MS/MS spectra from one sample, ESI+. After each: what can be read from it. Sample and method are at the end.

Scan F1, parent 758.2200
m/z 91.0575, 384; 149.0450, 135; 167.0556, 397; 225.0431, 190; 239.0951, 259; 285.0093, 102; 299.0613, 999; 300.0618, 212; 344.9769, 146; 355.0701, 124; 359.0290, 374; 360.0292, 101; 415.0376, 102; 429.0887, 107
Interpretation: Likely siloxane background ion. Confidence 0.95. RT = 11.5 min

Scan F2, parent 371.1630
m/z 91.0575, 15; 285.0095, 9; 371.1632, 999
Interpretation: Likely siloxane background ion. A better scan would help confirm this. Confidence 0.93. RT = 11.6 min

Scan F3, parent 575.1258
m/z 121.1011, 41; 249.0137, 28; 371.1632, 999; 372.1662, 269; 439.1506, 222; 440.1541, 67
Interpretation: No confident match or formula. RT = 11.6 min

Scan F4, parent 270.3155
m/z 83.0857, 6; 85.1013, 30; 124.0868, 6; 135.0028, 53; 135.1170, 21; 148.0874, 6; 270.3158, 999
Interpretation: Small ions: 85.1013 C6H13+. RT = 11.6 min

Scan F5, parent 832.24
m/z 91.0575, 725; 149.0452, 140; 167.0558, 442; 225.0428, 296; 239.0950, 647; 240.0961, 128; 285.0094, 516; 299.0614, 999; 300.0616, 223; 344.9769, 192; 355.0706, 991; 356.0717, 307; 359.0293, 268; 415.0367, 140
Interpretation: Likely siloxane background ion. Confidence 0.95. RT = 11.6 min

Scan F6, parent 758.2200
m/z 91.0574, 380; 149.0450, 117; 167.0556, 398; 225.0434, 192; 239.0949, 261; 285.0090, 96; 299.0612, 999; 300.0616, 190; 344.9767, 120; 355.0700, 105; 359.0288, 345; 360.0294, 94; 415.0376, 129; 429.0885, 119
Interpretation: Likely siloxane background ion. Confidence 0.95. RT = 11.6 min

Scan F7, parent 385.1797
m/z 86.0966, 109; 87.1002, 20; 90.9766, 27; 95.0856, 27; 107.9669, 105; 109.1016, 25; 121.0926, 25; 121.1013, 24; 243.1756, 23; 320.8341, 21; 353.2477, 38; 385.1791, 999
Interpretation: Small ions: 121.1013 C9H13+, 109.1016 C8H13+, 95.0856 C7H11+, 86.0966 C5H12N+. RT = 11.7 min

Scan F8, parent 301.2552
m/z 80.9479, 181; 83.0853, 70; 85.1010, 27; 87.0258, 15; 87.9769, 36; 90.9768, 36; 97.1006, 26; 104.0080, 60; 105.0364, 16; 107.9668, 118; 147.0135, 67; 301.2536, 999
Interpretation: Small ions: 97.1006 C7H13+, 85.1010 C6H13+, 83.0853 C6H11+. RT = 11.7 min

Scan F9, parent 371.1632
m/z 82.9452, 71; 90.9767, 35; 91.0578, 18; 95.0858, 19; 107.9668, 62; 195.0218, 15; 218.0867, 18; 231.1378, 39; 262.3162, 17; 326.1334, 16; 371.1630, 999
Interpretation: Likely siloxane background ion. A better scan would help confirm this. Confidence 0.91. RT = 11.7 min

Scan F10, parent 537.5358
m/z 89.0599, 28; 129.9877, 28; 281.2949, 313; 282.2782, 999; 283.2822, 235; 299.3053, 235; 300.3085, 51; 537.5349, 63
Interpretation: Unassigned. RT = 11.7 min

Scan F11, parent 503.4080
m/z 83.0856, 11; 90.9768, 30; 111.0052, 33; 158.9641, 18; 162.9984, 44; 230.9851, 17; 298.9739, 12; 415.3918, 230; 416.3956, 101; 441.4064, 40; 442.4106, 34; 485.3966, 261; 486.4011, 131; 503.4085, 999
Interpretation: Not annotated. RT = 11.7 min

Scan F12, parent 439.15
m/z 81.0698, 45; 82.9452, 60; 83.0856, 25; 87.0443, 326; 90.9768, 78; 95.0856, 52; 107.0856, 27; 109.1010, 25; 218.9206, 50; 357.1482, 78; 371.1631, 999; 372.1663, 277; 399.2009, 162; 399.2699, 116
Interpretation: Small ions: 95.0856 C7H11+, 87.0443 C4H7O2+. RT = 11.7 min

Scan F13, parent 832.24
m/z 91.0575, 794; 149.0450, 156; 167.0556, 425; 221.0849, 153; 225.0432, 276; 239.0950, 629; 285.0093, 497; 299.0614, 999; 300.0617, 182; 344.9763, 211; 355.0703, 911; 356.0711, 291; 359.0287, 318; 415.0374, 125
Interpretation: Likely siloxane background ion. Confidence 0.95. RT = 11.7 min

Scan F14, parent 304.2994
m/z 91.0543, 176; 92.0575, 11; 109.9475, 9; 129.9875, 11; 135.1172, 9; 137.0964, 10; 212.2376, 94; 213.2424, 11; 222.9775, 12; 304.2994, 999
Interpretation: Small ions: 91.0543 C7H7+. RT = 11.7 min

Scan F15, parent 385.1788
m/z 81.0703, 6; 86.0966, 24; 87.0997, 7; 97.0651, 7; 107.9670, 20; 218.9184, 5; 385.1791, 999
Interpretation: Small ions: 97.0651 C6H9O+, 86.0966 C5H12N+, 81.0703 C6H9+. RT = 11.8 min

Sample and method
Source given for the study: environmental samples
Instrument: Q Exactive
Preparation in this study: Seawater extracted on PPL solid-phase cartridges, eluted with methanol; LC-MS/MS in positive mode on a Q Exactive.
Material: seawater dissolved organic matter
Method: positive mode
Extract: PPL solid-phase extraction
Title: Marine DOM Hawaii K-Bay Survey
Accession: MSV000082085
